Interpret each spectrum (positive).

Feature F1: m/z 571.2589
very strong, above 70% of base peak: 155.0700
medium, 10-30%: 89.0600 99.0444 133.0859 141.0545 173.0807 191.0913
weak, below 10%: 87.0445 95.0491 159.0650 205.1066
By mass alone: 89.0600 C4H9O2+, 87.0445 C4H7O2+. tR 6.1 min.

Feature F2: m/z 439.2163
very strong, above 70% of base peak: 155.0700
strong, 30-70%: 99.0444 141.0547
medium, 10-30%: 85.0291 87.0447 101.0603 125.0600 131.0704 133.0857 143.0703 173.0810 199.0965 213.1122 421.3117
By mass alone: 101.0603 C5H9O2+, 87.0447 C4H7O2+, 85.0291 C4H5O2+. tR 6.2 min.

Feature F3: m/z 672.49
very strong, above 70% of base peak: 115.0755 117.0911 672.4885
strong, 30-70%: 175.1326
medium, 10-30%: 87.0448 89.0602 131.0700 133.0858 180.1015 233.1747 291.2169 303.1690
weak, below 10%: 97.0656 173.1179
By mass alone: 97.0656 C6H9O+, 89.0602 C4H9O2+, 87.0448 C4H7O2+. tR 6.1 min.

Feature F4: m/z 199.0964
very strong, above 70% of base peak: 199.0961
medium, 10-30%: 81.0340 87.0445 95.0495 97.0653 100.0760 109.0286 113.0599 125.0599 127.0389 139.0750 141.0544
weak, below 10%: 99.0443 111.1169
By mass alone: 111.1169 C8H15+, 87.0445 C4H7O2+. tR 6.1 min.

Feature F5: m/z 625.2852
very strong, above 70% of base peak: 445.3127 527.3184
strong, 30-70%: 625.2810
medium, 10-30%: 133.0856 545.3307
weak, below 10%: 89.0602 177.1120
By mass alone: 89.0602 C4H9O2+. tR 6.1 min.

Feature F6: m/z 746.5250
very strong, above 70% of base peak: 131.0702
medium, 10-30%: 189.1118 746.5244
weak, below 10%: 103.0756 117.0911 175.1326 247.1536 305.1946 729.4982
Unassigned. tR 6.2 min.

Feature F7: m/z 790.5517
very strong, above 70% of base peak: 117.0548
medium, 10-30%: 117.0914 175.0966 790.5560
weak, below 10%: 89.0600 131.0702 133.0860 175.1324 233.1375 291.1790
By mass alone: 117.0548 C5H9O3+, 89.0600 C4H9O2+. tR 6.2 min.

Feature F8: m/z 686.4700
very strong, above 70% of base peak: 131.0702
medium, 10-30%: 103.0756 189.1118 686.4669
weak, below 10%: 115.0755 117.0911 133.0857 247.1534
No confident match or formula. tR 6.1 min.

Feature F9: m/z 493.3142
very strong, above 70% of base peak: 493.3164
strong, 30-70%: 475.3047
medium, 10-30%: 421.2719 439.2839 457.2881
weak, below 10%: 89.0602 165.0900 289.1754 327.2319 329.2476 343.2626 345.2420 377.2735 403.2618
By mass alone: 89.0602 C4H9O2+. Often a marker: 89.0602 (polyethylene glycol unit); isomers are possible. tR 6.1 min.

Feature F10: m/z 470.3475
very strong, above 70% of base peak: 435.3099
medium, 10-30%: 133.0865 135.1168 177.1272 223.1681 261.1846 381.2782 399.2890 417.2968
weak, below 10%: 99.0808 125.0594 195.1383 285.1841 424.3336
By mass alone: 135.1168 C10H15+. tR 6.2 min.

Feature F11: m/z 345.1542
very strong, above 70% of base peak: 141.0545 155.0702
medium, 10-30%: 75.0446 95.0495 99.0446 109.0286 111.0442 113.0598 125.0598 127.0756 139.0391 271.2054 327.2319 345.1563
By mass alone: 99.0446 C5H7O2+, 75.0446 C3H7O2+. tR 6.0 min.

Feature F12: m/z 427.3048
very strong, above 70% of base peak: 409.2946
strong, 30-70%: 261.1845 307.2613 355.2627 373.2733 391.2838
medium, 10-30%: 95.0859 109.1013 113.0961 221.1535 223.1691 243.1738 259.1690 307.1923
By mass alone: 109.1013 C8H13+, 95.0859 C7H11+. tR 6.1 min.

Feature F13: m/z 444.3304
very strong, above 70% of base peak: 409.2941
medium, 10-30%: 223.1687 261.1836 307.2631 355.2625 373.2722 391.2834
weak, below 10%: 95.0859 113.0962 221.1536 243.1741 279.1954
By mass alone: 95.0859 C7H11+. tR 6.1 min.

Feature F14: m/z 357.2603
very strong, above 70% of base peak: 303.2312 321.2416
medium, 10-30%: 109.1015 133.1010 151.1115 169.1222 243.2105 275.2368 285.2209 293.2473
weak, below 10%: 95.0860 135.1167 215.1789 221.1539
By mass alone: 135.1167 C10H15+, 133.1010 C10H13+, 109.1015 C8H13+, 95.0860 C7H11+. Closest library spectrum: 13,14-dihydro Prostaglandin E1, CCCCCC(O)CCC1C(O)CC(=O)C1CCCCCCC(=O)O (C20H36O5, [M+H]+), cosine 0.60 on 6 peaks; too weak to name it. tR 6.1 min.

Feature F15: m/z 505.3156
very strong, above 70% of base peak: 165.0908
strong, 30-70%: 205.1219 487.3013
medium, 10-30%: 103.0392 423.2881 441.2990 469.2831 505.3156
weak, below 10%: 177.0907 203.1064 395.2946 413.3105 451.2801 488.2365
By mass alone: 103.0392 C4H7O3+. tR 6.1 min.

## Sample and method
Organism or sample type: Homo sapiens
Acquired on: Q Exactive
Method: Q Exactive
Material: feces
Dataset: AMG SeedGrant
Keywords: fecal, American gut, uk gut
Accession: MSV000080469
